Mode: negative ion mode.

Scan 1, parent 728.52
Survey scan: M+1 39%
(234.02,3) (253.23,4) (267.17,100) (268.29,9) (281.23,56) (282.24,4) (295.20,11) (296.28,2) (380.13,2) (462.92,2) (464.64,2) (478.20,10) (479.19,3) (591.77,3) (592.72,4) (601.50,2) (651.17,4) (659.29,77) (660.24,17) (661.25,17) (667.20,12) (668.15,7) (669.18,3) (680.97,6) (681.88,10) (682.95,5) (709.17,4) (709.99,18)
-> Ion formula probably C40H75NO8P-. This spectrum alone may not be enough to confirm it. Elutes at 3556 s. Collision energy 35.

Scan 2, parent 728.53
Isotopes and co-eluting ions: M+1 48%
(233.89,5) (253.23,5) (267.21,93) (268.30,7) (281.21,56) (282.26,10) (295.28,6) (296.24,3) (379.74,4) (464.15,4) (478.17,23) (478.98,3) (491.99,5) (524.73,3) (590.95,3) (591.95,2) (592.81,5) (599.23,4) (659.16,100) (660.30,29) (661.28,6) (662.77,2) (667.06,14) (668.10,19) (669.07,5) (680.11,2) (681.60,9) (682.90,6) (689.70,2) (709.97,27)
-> Ion formula probably C40H75NO8P-. This spectrum alone may not be enough to confirm it. Elutes at 3548 s. Collision energy 35.

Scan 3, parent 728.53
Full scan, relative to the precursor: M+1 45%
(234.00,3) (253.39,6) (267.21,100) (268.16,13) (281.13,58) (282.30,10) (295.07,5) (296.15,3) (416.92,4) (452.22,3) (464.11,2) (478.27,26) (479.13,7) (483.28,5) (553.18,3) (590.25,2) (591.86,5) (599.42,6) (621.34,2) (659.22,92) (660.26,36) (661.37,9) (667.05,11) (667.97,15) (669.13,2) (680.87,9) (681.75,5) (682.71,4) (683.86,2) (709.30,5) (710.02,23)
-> Ion formula probably C40H75NO8P-. This spectrum alone may not be enough to confirm it. Elutes at 3553 s. Collision energy 35.

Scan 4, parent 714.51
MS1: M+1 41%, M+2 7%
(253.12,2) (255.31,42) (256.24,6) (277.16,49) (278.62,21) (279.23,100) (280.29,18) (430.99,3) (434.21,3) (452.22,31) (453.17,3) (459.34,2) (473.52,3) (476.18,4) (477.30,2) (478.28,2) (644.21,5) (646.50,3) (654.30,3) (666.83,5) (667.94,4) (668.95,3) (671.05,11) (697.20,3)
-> Ion formula probably C39H73NO8P-. This spectrum alone may not be enough to confirm it. Elutes at 3550 s. Collision energy 35.

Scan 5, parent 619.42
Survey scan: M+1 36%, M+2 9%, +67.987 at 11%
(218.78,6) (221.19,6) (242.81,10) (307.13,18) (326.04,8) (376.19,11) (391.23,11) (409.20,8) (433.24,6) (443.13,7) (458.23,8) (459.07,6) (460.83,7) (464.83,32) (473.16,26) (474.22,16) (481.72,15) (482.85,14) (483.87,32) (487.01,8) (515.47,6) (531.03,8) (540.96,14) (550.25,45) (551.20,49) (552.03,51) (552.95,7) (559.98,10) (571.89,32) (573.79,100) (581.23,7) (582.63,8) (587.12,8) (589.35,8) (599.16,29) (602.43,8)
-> Ion formula probably C36H59O8-. This spectrum alone may not be enough to confirm it. Elutes at 3555 s. Collision energy 35.

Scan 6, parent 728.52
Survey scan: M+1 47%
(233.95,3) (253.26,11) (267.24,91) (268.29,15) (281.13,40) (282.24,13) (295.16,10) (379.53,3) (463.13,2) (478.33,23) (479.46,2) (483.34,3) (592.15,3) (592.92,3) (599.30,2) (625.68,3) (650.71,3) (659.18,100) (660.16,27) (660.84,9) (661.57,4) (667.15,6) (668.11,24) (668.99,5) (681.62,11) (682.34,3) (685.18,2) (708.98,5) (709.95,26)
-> Ion formula probably C40H75NO8P-. This spectrum alone may not be enough to confirm it. Elutes at 3542 s. Collision energy 35.

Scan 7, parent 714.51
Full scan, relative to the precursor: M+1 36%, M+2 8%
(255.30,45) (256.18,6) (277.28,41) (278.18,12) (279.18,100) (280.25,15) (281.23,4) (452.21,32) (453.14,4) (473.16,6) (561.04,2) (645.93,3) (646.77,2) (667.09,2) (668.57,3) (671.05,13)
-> Ion formula probably C39H73NO8P-. This spectrum alone may not be enough to confirm it. Elutes at 3536 s. Collision energy 35.

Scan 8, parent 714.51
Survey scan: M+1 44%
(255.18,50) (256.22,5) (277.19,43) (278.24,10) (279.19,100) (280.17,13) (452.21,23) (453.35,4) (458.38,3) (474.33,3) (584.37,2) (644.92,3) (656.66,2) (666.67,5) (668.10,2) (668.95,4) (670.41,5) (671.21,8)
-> Ion formula probably C39H73NO8P-. This spectrum alone may not be enough to confirm it. Elutes at 3539 s. Collision energy 35.
